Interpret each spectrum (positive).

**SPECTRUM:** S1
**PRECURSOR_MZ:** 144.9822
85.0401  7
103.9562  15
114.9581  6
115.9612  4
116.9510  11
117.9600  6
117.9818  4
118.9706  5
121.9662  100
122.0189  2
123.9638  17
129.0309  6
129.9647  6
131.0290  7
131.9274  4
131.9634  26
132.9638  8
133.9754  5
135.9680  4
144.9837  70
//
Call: Reads as inorganic or metal-containing ion. Estimated probability 0.80. Observed at 12.5 min.

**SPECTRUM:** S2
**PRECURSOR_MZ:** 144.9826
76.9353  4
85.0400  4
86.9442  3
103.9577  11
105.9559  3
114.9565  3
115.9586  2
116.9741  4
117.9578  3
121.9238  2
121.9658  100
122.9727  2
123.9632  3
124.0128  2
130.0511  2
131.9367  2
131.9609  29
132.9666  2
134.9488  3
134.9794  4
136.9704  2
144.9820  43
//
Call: Reads as inorganic or metal-containing ion. Estimated probability 0.80. Observed at 13.8 min.

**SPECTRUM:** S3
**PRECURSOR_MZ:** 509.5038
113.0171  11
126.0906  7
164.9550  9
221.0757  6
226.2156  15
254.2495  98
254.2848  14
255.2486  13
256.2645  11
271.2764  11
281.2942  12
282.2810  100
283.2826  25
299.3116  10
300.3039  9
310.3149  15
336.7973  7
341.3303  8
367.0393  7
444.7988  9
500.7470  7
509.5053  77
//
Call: Likely N-[2-(tetradecanoylamino)ethyl]hexadecanamide, CCCCCCCCCCCCCCCC(=O)NCCNC(=O)CCCCCCCCCCCCC or a close isomer (C32H64N2O2, [M+H]+). Likely class: Fatty Acyls. A better scan would help confirm this. Estimated probability 0.73. Observed at 13.3 min.
Possible structures for C32H64N2O2 [M+H]+ (probability): N-[2-(tetradecanoylamino)ethyl]hexadecanamide, CCCCCCCCCCCCCCCC(=O)NCCNC(=O)CCCCCCCCCCCCC, p=73%; none of these, p=27%
Annotated peaks: 509.5053: C32H65N2O2+ (precursor); 282.2810: C18H36NO+; 271.2764: C16H35N2O+; 256.2645: C16H34NO+; 254.2848: C17H36N+; 254.2495: C16H32NO+

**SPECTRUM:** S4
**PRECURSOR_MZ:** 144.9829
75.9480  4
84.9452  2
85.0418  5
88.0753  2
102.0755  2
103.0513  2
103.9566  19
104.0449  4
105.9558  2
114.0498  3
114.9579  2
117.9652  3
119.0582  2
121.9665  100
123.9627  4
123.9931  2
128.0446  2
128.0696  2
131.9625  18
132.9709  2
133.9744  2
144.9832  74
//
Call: Reads as inorganic or metal-containing ion. Estimated probability 0.80. Observed at 13.2 min.

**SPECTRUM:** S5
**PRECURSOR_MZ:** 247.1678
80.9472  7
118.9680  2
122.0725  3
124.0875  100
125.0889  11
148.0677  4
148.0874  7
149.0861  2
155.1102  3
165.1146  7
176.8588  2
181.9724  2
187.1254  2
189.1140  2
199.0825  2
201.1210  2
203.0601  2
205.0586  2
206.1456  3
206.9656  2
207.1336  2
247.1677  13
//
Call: The ion is C12H19N6+. A better scan would help confirm this. Estimated probability 0.95. Observed at 12.6 min.
Annotated peaks: 247.1677: C12H19N6+ (precursor); 165.1146: C8H13N4+ (C4H6N2 lost); 148.0874: C8H10N3+ (C4H9N3 lost); 124.0875: C6H10N3+

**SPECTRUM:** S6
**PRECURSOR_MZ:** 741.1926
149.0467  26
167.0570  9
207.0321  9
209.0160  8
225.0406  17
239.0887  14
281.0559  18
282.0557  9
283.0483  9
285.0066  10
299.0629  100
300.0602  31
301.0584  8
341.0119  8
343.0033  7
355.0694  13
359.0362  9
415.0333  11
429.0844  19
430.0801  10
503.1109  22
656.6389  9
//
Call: Reads as siloxane background ion. A better scan would help confirm this. Estimated probability 0.93. Observed at 12.6 min.

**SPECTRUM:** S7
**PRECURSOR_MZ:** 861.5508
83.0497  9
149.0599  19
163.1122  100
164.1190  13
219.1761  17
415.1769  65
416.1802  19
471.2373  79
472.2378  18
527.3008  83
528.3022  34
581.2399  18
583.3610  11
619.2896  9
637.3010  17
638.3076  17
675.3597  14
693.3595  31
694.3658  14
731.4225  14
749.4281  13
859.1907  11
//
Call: Tentative composition C45H82O13P+. This ion alone may not settle the call. Estimated probability 0.65. Observed at 12.3 min.
Annotated peaks: 749.4281: C37H66O13P+; 638.3076: C29H51O13P+•; 637.3010: C29H50O13P+; 619.2896: C29H48O12P+; 583.3610: C28H56O10P+; 581.2399: C25H42O13P+; 527.3008: C24H48O10P+; 415.1769: C23H27O7+; 219.1761: C15H23O+; 163.1122: C11H15O+; 149.0599: C9H9O2+; 83.0497: C5H7O+

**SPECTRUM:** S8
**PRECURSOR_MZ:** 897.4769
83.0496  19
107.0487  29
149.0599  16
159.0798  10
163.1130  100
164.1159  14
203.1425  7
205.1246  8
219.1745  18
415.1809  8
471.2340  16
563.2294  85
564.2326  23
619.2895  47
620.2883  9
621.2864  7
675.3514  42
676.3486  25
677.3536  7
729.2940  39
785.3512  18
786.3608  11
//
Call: Tentative composition C53H69O12+. Estimated probability 0.57. Observed at 13.8 min.
Possible structures for C53H68O12 [M+H]+ (probability): CC(C)(C)c1cc(CCC(=O)OCC(COC(=O)CCc2ccc(O)cc2)(COC(=O)CCc2ccc(O)cc2)COC(=O)CCc2cc(C(C)(C)C)c(O)c(C(C)(C)C)c2)ccc1O (in silico), p=14%; none of these, p=86%
Annotated peaks: 786.3608: C45H54O12+•; 729.2940: C41H45O12+; 676.3486: C36H52O12+•; 675.3514: C40H51O9+; 621.2864: C39H41O7+; 619.2895: C36H43O9+; 563.2294: C32H35O9+; 471.2340: C34H31O2+; 415.1809: C16H31O12+; 219.1745: C15H23O+; 163.1130: C11H15O+; 149.0599: C9H9O2+; 107.0487: C7H7O+; 83.0496: C5H7O+

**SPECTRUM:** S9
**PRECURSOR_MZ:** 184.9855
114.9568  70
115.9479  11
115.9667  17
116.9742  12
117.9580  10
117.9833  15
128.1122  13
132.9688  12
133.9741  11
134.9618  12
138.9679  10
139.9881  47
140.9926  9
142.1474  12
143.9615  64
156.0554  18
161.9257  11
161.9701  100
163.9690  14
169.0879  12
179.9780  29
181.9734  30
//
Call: Reads as inorganic or metal-containing ion. Estimated probability 0.65. Observed at 12.9 min.

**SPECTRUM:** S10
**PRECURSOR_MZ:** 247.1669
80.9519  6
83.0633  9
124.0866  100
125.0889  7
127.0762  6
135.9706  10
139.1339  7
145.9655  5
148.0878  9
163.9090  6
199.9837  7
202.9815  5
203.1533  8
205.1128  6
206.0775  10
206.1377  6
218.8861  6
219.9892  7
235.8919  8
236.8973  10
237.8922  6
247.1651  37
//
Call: Tentative composition C12H19N6+. Estimated probability 0.66. Observed at 13.3 min.
Annotated peaks: 247.1651: C12H19N6+ (precursor); 148.0878: C8H10N3+ (C4H9N3 lost); 124.0866: C6H10N3+

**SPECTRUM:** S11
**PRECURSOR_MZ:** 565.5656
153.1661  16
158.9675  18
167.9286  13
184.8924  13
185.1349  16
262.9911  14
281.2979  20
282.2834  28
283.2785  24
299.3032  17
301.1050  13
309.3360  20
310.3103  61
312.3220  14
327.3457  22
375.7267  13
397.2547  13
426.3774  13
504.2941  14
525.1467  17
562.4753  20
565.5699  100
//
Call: The ion is C36H73N2O2+. A better scan would help confirm this. Much of the strong signal is not assigned to this ion. Observed at 12.7 min.

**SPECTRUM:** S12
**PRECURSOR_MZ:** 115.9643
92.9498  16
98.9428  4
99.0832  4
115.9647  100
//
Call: Reads as inorganic or metal-containing ion. A better scan would help confirm this. Estimated probability 0.78. Observed at 12.8 min.

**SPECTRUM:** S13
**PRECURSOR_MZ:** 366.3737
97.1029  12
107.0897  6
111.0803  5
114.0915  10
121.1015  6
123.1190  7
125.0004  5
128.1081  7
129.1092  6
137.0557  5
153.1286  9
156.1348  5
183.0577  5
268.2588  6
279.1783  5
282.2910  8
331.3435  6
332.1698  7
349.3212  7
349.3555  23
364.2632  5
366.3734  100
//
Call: The ion is C24H48NO+. A better scan would help confirm this. Observed at 12.3 min.

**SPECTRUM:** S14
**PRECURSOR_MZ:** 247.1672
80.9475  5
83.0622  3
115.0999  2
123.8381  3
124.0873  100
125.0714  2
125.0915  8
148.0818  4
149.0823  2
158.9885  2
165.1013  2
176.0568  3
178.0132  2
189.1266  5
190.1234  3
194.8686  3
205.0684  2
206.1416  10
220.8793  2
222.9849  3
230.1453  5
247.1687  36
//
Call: The ion is C12H19N6+. A better scan would help confirm this. Estimated probability 0.97. Observed at 12.1 min.
Annotated peaks: 247.1687: C12H19N6+ (precursor); 206.1416: C10H16N5+ (C2H3N lost); 124.0873: C6H10N3+

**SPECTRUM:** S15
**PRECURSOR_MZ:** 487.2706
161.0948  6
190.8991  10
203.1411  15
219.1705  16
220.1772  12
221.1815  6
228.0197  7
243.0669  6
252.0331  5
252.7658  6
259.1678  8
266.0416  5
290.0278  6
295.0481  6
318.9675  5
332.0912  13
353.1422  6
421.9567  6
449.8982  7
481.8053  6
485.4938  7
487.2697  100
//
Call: Tentative composition C29H35N4O3+. Observed at 12.3 min.

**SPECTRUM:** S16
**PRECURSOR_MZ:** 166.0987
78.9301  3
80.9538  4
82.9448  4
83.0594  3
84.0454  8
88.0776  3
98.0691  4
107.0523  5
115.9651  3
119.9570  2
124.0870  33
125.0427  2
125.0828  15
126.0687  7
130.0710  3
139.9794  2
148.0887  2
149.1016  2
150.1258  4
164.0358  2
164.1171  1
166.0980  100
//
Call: Fragments with one fitting formula: 124.0870 C6H10N3+, 84.0454 C4H6NO+. Often a marker: 84.0454 (glutamate or glutamine fragment); isomers are possible. No confident formula. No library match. Observed at 13.4 min.

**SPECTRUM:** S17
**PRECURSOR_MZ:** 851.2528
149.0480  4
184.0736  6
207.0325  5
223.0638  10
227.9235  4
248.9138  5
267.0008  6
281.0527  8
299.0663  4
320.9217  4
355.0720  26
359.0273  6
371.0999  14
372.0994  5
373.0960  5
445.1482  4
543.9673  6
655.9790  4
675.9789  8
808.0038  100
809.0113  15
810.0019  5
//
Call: Reads as siloxane background ion. Estimated probability 0.95. Observed at 12.4 min.

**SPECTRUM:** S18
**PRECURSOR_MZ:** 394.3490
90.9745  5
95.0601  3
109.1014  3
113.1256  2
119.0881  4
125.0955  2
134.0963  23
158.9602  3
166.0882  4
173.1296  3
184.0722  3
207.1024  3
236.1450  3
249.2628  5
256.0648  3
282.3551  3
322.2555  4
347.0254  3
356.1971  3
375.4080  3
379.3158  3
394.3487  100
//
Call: Tentative composition C28H44N+. A better scan would help confirm this. Observed at 12.6 min.

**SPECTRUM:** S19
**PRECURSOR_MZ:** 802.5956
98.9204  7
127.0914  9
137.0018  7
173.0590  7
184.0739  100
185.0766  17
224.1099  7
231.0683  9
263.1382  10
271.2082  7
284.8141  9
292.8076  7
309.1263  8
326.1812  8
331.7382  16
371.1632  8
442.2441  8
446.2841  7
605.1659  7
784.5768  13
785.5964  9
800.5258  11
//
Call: Likely the lipid PC 36:2;O (C44H84NO9P, [M+H]+). Estimated probability 0.74. Observed at 12.4 min.
Annotated peaks: 371.1632: C18H28O6P+; 309.1263: C16H22O4P+; 271.2082: C19H27O+; 184.0739: C5H15NO4P+; 173.0590: C4H14O5P+

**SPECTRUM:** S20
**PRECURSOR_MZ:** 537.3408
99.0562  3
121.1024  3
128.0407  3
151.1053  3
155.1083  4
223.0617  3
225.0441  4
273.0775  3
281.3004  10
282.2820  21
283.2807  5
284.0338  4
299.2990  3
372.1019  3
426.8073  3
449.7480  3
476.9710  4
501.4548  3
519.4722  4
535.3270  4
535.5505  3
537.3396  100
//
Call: Fragments with one fitting formula: 121.1024 C9H13+, 99.0562 C4H7N2O+. No confident formula. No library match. Observed at 13.2 min.

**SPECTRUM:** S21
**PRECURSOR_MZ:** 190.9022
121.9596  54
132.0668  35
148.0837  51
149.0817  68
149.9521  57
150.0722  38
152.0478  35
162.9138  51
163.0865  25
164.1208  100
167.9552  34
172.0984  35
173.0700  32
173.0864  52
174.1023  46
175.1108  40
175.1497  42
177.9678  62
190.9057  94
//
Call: No confident formula. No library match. Observed at 13.9 min.

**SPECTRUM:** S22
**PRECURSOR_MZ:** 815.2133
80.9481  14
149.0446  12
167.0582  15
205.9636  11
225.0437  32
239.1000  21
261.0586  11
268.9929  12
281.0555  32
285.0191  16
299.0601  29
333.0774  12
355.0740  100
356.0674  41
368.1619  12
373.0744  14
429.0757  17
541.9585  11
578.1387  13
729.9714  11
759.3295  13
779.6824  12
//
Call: Reads as siloxane background ion. A better scan would help confirm this. Estimated probability 0.93. Observed at 13.3 min.

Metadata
MS platform: maXis 4G
Run type: blank
Title: Nobel twin study blood plasma
